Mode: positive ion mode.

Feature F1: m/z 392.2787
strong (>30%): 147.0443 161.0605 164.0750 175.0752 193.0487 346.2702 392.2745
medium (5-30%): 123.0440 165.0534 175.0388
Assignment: Ion formula probably C23H38NO4+. This scan alone may not settle the call. Elutes at 351 s.

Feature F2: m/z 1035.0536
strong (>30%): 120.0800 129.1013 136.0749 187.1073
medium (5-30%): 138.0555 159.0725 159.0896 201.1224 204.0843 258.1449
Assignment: Small ions: 120.0800 C8H10N+. Possible markers: 120.0800 (phenylalanine immonium). Elutes at 352 s.

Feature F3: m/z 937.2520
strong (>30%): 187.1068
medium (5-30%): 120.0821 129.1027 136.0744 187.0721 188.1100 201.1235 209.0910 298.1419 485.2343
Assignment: Small ions: 129.1027 C6H13N2O+. Elutes at 353 s.

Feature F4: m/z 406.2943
strong (>30%): 147.0428 [C9H7O2+] 149.0584 161.0600 [C10H9O2+] 175.0739 193.0478 360.2894 [C23H38NO2+ (CH2O2 lost)] 406.2934 [C24H40NO4+ precursor]
medium (5-30%): 130.0860 [C6H12NO2+] 164.0699 [C9H10NO2+] 362.2971
Assignment: Ion formula probably C24H40NO4+. This scan alone may not settle the call. (p = 0.88). Elutes at 363 s.

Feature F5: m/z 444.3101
strong (>30%): 164.0697 [C9H10NO2+] 173.0593 [C11H9O2+] 398.3046 [C26H40NO2+ (CH2O2 lost)] 444.3096 [C27H42NO4+ precursor]
medium (5-30%): 149.0584 [C9H9O2+] 161.0602 [C10H9O2+] 165.0546 [C9H9O3+] 175.0751 [C11H11O2+] 193.0495 [C10H9O4+] 399.3061
Assignment: C27H42NO4+; most likely C27H41NO4 as [M+H]+. No structure assigned. (p = 0.84). Elutes at 374 s.
Structure candidates for C27H41NO4 [M+H]+, most likely first: 0.19 CCC=CCC=CCC=CCCCCCCCCNC(Cc1ccc(O)c(O)c1)C(=O)O (in silico); 0.81 none of these

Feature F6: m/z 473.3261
strong (>30%): 149.1319 [C11H17+] 161.1323 [C12H17+] 173.1346 175.1466 177.1632 [C13H21+] 187.1474 [C14H19+] 189.1620 193.1591 [C13H21O+] 215.1419 [C15H19O+] 409.3091 [C28H41O2+ (CH2O2 + H2O lost)]
Assignment: C29H45O5+; most likely C29H44O5 as [M+H]+. No structure assigned. Class: Prenol lipids. (p = 0.95). Elutes at 380 s.

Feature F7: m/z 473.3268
strong (>30%): 121.1008 [C9H13+] 149.0968 [C10H13O+] 173.1333 175.1466 177.1625 [C13H21+] 187.1456 189.1630 [C14H21+] 191.1423 [C13H19O+] 233.1523 [C15H21O2+] 411.3249 [C28H43O2+ (CH2O3 lost)]
Assignment: Ion formula probably C29H45O5+. (p = 0.58). Elutes at 382 s.

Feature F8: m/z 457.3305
strong (>30%): 119.0865 149.0955 [C10H13O+] 159.1151 161.1328 [C12H17+] 173.1327 [C13H17+] 175.1484 [C13H19+] 185.1309 187.1477 [C14H19+] 189.1619 231.1387
Assignment: C29H45O4+; most likely C29H44O4 as [M+H]+. No structure assigned. (p = 0.85). Elutes at 383 s.
Structure candidates for C29H44O4 [M+H]+, most likely first: 0.11 30-Norhederagenin, C=C1CCC2(C(=O)O)CCC3(C)C(=CCC4C5(C)CCC(O)C(C)(CO)C5CCC43C)C2C1; 0.04 CC(C)=CCCC1=C2C(CC3(C)C2CC(O)C2C4(C)CCC(O)C(C)C4CCC23C)OC1=O; 0.85 none of these

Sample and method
Species: Mus musculus
Acquired on: impact
Sample metadata: extract: methanol-water (1:1); material: caecum tissue; health: healthy; method: C18 RP-UHPLC, Bruker Maxis Impact, positive ESI
Dataset: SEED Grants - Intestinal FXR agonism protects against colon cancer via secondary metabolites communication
